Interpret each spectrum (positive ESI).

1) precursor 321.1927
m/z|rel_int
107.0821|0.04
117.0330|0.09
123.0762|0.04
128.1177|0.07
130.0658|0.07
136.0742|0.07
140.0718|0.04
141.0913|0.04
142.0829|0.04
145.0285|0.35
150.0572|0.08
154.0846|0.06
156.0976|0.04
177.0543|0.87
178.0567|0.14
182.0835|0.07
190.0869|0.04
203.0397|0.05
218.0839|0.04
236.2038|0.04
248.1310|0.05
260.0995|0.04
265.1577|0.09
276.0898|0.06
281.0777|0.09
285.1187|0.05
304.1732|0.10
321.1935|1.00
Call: C16H25N4O3+; most likely C16H24N4O3 as [M+H]+. No structure assigned. Likely class: Cinnamic acids and derivatives. This scan alone may not settle the call. (p = 0.75). It comes off at 99 s.
Possible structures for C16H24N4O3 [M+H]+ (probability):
COc1cc(C=CC(=O)NCCCCCNC(=N)N)ccc1O (in silico), p=14%
other, p=86%
Peak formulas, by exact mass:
m/z 321.1935 C16H25N4O3+ precursor
m/z 190.0869 C11H12NO2+
m/z 177.0543 C10H9O3+
m/z 145.0285 C9H5O2+
m/z 141.0913 C8H13O2+
m/z 130.0658 C9H8N+
m/z 128.1177 C6H14N3+
m/z 123.0762 C3H11N2O3+
m/z 117.0330 C8H5O+
m/z 107.0821 C3H11N2O2+

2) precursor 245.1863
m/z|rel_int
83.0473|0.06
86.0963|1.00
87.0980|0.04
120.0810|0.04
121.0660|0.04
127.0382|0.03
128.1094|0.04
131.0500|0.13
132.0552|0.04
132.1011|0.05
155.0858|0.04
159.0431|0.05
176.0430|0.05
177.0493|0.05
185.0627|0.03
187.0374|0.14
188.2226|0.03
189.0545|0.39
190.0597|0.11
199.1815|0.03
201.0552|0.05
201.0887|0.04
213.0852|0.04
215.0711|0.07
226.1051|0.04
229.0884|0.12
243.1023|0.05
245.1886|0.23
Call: C12H25N2O3+; most likely C12H24N2O3 as [M+H]+. No structure assigned. Likely class: Carboxylic acids and derivatives. (p = 0.86). It comes off at 99 s.
Possible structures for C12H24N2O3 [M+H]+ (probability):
H-Leu-Ile-OH, CCC(C)C(NC(=O)C(N)CC(C)C)C(=O)O, p=5%
Leucylleucine, CC(C)CC(N)C(=O)NC(CC(C)C)C(=O)O, p=5%
other, p=90%
Peak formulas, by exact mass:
m/z 245.1886 C12H25N2O3+ precursor
m/z 132.1011 C6H14NO2+
m/z 131.0500 C9H7O+
m/z 120.0810 C8H10N+
m/z 86.0963 C5H12N+

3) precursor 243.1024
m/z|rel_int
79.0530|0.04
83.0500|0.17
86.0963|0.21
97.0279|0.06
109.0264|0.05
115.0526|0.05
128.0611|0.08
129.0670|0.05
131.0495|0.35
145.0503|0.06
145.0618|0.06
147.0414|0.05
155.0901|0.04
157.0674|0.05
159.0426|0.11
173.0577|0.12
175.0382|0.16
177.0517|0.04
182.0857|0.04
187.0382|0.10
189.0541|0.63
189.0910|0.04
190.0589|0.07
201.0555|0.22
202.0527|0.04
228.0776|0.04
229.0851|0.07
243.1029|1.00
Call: Precursor loses C3H6 to 201.0555. Fragments with one fitting formula: 86.0963 C5H12N+. It comes off at 100 s.

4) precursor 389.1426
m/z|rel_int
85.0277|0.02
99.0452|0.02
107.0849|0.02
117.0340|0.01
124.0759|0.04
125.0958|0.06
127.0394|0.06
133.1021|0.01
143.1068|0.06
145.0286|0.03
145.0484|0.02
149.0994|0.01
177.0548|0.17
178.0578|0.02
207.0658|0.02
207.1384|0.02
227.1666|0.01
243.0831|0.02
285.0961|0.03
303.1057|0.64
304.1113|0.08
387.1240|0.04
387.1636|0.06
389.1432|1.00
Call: C15H26NaO10+; most likely C15H26O10 as [M+Na]+. No structure assigned. (p = 0.78). It comes off at 101 s.
Peak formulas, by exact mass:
m/z 389.1432 C15H26NaO10+ precursor
m/z 303.1057 C11H20NaO8+
m/z 285.0961 C13H17O7+
m/z 177.0548 C10H9O3+
m/z 145.0286 C9H5O2+
m/z 143.1068 C8H15O2+
m/z 127.0394 C6H7O3+
m/z 125.0958 C8H13O+

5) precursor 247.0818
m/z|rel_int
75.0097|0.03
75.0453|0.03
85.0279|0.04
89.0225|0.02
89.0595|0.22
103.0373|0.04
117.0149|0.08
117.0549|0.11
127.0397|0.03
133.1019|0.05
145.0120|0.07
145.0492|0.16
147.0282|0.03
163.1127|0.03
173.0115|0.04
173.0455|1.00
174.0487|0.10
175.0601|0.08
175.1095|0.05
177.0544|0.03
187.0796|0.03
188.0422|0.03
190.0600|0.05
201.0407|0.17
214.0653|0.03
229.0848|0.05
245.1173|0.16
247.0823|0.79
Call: Tentative composition C10H15O7+. This scan alone may not settle the call. It comes off at 112 s.

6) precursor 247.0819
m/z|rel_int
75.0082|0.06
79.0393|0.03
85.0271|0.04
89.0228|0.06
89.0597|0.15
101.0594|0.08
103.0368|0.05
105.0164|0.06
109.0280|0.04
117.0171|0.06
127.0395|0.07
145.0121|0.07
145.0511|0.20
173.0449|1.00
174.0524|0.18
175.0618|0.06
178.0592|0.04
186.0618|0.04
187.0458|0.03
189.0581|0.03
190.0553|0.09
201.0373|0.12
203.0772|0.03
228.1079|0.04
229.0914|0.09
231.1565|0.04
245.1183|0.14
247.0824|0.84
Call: Tentative composition C10H15O7+. This scan alone may not settle the call. (p = 0.81). It comes off at 113 s.
Possible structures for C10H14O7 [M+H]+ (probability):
CC(=O)OC1CC(OC(C)=O)C(O)C(O)C1=O, p=10%
CC(=O)OC1C2COC(O2)C(OC(C)=O)C1O, p=8%
CC(=O)OC1C(O)C(O)C(OC(C)=O)C2OC12, p=5%
other, p=77%
Peak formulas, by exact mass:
m/z 247.0824 C10H15O7+ precursor
m/z 173.0449 C7H9O5+
m/z 127.0395 C6H7O3+
m/z 101.0594 C5H9O2+
m/z 89.0597 C4H9O2+
m/z 89.0228 C3H5O3+
m/z 75.0082 C2H3O3+

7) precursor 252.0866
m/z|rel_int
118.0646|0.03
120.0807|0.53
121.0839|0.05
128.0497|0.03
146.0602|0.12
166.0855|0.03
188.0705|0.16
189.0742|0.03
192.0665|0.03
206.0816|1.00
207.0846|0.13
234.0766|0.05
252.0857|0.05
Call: [M+H]+ of C12H13NO5, probably n-carboxyacetyl-d-phenylalanine, O=C(O)CC(=O)NC(Cc1ccccc1)C(=O)O. Likely class: Carboxylic acids and derivatives. (p = 0.74). It comes off at 116 s.
Possible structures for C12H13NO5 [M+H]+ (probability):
n-carboxyacetyl-d-phenylalanine, O=C(O)CC(=O)NC(Cc1ccccc1)C(=O)O, p=74%
other, p=26%
Peak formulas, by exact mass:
m/z 252.0857 C12H14NO5+ precursor
m/z 234.0766 C12H12NO4+
m/z 206.0816 C11H12NO3+
m/z 188.0705 C11H10NO2+
m/z 146.0602 C9H8NO+
m/z 120.0807 C8H10N+ phenylalanine immonium

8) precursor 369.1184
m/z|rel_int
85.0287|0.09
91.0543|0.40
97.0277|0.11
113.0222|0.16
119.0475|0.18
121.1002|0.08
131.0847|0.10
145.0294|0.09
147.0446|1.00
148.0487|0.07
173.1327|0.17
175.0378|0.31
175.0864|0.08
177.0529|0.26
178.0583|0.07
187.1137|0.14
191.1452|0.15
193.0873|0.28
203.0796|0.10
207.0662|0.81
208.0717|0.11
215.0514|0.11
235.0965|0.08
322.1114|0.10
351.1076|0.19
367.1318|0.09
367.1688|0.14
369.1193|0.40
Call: C17H21O9+; most likely C17H20O9 as [M+H]+. No structure assigned. This scan alone may not settle the call. (p = 0.77). It comes off at 118 s.
Peak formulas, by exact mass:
m/z 369.1193 C17H21O9+ precursor
m/z 351.1076 C17H19O8+
m/z 235.0965 C13H15O4+
m/z 207.0662 C11H11O4+
m/z 173.1327 C13H17+
m/z 147.0446 C9H7O2+
m/z 131.0847 C10H11+
m/z 121.1002 C9H13+
m/z 97.0277 C5H5O2+
m/z 91.0543 C7H7+
m/z 85.0287 C4H5O2+

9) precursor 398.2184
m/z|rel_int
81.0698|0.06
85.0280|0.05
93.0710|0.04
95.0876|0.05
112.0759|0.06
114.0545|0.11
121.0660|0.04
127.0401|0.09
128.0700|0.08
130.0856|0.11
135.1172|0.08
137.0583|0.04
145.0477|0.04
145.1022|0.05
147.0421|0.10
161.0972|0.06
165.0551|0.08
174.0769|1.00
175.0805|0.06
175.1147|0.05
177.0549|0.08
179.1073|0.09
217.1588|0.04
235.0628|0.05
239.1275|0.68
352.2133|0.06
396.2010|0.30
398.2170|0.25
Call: Tentative composition C20H32NO7+. This scan alone may not settle the call. (p = 0.79). It comes off at 120 s.
Peak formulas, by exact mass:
m/z 398.2170 C20H32NO7+ precursor
m/z 352.2133 C19H30NO5+
m/z 239.1275 C13H19O4+
m/z 217.1588 C15H21O+
m/z 179.1073 C11H15O2+
m/z 177.0549 C10H9O3+
m/z 174.0769 C7H12NO4+
m/z 165.0551 C9H9O3+
m/z 135.1172 C10H15+
m/z 130.0856 C6H12NO2+
m/z 128.0700 C6H10NO2+
m/z 114.0545 C5H8NO2+
m/z 112.0759 C6H10NO+
m/z 85.0280 C4H5O2+
m/z 81.0698 C6H9+

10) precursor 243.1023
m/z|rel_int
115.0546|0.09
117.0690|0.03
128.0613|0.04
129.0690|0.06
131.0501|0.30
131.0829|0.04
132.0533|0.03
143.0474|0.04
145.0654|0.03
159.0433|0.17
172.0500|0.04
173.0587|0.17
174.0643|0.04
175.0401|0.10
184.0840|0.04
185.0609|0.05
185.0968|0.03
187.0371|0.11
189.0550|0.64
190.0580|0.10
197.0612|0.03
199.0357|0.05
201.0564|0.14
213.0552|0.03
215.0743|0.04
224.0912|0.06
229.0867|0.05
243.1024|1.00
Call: Ion formula C15H15O3+; adduct and structure open. This scan alone may not settle the call. (p = 0.95). It comes off at 120 s.
Peak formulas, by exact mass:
m/z 243.1024 C15H15O3+ precursor
m/z 229.0867 C14H13O3+
m/z 213.0552 C13H9O3+
m/z 189.0550 C11H9O3+
m/z 185.0968 C13H13O+
m/z 173.0587 C11H9O2+
m/z 159.0433 C10H7O2+
m/z 145.0654 C10H9O+
m/z 131.0501 C9H7O+
m/z 129.0690 C10H9+
m/z 117.0690 C9H9+
m/z 115.0546 C9H7+

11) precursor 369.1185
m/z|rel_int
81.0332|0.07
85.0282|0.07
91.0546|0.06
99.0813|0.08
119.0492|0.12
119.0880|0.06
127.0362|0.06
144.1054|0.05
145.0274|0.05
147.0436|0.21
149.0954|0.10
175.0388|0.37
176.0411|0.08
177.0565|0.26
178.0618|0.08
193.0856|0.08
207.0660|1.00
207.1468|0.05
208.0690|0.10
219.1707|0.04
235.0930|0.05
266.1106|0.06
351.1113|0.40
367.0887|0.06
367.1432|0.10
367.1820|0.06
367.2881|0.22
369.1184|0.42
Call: C17H21O9+; most likely C17H20O9 as [M+H]+. No structure assigned. Likely class: Cinnamic acids and derivatives. (p = 0.88). It comes off at 122 s.
Peak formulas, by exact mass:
m/z 369.1184 C17H21O9+ precursor
m/z 207.0660 C11H11O4+
m/z 193.0856 C11H13O3+
m/z 175.0388 C10H7O3+
m/z 149.0954 C10H13O+
m/z 147.0436 C9H7O2+
m/z 145.0274 C9H5O2+
m/z 119.0492 C8H7O+
m/z 99.0813 C6H11O+
m/z 91.0546 C7H7+
m/z 85.0282 C4H5O2+
m/z 81.0332 C5H5O+

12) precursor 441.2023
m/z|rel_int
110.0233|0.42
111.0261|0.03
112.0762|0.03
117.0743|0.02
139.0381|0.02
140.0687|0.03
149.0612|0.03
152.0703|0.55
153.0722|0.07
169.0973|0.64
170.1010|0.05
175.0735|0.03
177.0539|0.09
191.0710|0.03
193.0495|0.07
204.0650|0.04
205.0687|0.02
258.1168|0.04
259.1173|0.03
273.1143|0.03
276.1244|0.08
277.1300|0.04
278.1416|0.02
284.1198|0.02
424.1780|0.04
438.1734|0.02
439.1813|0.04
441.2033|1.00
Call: C24H29N2O6+; most likely C24H28N2O6 as [M+H]+. No structure assigned. (p = 0.74). It comes off at 124 s.
Peak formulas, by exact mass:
m/z 441.2033 C24H29N2O6+ precursor
m/z 276.1244 C15H18NO4+
m/z 259.1173 C12H19O6+
m/z 204.0650 C11H10NO3+
m/z 193.0495 C10H9O4+
m/z 177.0539 C10H9O3+
m/z 169.0973 C8H13N2O2+
m/z 152.0703 C8H10NO2+
m/z 112.0762 C6H10NO+
m/z 110.0233 C5H4NO2+

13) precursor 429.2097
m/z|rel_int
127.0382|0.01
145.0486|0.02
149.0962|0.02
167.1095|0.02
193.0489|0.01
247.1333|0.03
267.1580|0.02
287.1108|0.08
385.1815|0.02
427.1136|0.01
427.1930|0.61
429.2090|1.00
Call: Unassigned. It comes off at 124 s.

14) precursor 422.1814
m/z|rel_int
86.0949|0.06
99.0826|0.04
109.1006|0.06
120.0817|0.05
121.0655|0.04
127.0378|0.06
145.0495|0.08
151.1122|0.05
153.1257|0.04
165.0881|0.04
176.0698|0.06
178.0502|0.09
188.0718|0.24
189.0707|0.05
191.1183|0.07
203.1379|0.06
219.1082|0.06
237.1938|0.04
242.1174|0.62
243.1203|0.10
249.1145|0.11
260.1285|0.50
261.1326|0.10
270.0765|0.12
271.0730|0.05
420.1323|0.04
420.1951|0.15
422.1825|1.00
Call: Tentative composition C21H28NO8+. (p = 0.55). It comes off at 131 s.
Peak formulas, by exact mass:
m/z 422.1825 C21H28NO8+ precursor
m/z 260.1285 C15H18NO3+
m/z 242.1174 C15H16NO2+
m/z 189.0707 C15H9+
m/z 178.0502 C9H8NO3+
m/z 176.0698 C10H10NO2+
m/z 151.1122 C10H15O+
m/z 145.0495 C6H9O4+
m/z 121.0655 C8H9O+
m/z 120.0817 C8H10N+
m/z 109.1006 C8H13+

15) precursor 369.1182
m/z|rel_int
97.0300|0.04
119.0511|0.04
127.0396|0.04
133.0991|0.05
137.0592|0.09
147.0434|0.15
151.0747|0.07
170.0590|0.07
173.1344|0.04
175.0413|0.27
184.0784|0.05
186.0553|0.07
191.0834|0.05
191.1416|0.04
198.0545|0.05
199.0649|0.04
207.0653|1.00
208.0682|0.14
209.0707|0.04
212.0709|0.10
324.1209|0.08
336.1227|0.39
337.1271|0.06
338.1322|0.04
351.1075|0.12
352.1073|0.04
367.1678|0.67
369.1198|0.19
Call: C17H21O9+; most likely C17H20O9 as [M+H]+. No structure assigned. It comes off at 132 s.

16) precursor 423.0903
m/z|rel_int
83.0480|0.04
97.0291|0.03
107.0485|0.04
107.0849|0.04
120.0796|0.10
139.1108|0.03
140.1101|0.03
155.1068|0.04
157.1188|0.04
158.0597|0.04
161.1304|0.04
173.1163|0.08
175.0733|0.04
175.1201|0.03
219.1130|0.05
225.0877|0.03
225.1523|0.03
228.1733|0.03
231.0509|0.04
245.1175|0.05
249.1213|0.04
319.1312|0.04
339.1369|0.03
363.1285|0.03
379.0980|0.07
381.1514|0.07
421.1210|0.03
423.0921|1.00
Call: Fragments with one fitting formula: 155.1068 C9H15O2+, 107.0849 C8H11+, 97.0291 C5H5O2+. It comes off at 133 s.

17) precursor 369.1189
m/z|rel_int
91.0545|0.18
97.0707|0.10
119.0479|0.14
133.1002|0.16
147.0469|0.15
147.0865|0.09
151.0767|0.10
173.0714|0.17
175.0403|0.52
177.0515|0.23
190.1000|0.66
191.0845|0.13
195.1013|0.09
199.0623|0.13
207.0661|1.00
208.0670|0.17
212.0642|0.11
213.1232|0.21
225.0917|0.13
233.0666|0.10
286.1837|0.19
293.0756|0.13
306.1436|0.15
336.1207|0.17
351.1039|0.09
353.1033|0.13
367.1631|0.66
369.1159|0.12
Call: C17H21O9+; most likely C17H20O9 as [M+H]+. No structure assigned. It comes off at 133 s.

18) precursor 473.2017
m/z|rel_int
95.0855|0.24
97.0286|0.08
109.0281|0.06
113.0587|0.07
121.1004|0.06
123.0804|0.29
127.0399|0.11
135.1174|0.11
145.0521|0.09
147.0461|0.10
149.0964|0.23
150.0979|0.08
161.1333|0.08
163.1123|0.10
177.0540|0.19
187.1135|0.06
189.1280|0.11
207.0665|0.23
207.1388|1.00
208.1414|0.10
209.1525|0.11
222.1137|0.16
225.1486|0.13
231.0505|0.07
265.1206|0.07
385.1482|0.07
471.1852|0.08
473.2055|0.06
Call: Tentative composition C22H33O11+. (p = 0.65). It comes off at 134 s.
Peak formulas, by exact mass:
m/z 473.2055 C22H33O11+ precursor
m/z 385.1482 C18H25O9+
m/z 231.0505 C9H11O7+
m/z 225.1486 C13H21O3+
m/z 209.1525 C13H21O2+
m/z 207.1388 C13H19O2+
m/z 189.1280 C13H17O+
m/z 177.0540 C10H9O3+
m/z 163.1123 C11H15O+
m/z 161.1333 C12H17+
m/z 149.0964 C10H13O+
m/z 135.1174 C10H15+
m/z 123.0804 C8H11O+
m/z 121.1004 C9H13+
m/z 113.0587 C6H9O2+
m/z 109.0281 C6H5O2+
m/z 97.0286 C5H5O2+
m/z 95.0855 C7H11+

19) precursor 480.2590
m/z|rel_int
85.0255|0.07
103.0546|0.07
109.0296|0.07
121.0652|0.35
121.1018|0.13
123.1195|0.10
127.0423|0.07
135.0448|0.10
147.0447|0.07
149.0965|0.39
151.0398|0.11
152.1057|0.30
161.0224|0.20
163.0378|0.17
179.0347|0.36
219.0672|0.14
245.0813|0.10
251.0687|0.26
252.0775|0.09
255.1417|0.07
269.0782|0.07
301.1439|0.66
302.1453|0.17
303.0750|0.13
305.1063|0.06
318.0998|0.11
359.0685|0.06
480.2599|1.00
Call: C25H38NO8+; most likely C25H37NO8 as [M+H]+. No structure assigned. This scan alone may not settle the call. (p = 0.86). It comes off at 134 s.
Peak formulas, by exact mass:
m/z 480.2599 C25H38NO8+ precursor
m/z 301.1439 C18H21O4+
m/z 252.0775 C16H12O3+•
m/z 245.0813 C14H13O4+
m/z 219.0672 C15H9NO+•
m/z 179.0347 C9H7O4+
m/z 161.0224 C9H5O3+
m/z 151.0398 C8H7O3+
m/z 149.0965 C10H13O+
m/z 147.0447 C9H7O2+
m/z 135.0448 C8H7O2+
m/z 127.0423 C9H5N+•
m/z 121.1018 C9H13+
m/z 121.0652 C8H9O+
m/z 103.0546 C8H7+

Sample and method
Organism or sample type: Citrus sinensis
Instrument: maXis 4G
Preparation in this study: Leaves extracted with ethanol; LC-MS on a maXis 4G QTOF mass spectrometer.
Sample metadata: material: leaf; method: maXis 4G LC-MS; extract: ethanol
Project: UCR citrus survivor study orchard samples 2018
